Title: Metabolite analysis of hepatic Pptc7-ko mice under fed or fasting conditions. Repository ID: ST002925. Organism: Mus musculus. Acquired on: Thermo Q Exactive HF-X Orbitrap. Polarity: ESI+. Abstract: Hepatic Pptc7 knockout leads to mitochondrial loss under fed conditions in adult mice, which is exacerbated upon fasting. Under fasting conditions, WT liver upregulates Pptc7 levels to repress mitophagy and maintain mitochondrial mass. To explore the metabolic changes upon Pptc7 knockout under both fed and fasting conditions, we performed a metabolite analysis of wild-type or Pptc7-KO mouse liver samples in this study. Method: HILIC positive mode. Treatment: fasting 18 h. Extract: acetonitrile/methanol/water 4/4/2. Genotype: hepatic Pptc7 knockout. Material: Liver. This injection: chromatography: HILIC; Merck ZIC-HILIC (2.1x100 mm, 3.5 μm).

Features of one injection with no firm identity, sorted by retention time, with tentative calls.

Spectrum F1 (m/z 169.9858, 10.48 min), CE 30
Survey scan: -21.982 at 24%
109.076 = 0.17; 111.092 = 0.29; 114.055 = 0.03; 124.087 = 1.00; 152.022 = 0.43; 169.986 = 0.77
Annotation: Unknown.

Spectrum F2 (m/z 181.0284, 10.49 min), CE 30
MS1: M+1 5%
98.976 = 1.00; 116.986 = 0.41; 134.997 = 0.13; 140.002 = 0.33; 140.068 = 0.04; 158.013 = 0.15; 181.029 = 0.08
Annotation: Reads as calcium adduct ion (CaC6H9N2O2+). Confidence 0.89.

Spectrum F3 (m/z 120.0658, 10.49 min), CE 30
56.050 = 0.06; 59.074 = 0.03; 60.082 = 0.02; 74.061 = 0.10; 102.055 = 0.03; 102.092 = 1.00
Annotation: [M+H]+ of C4H9NO3, probably threonine, CC(O)C(N)C(=O)O. The spectrum may be mixed.
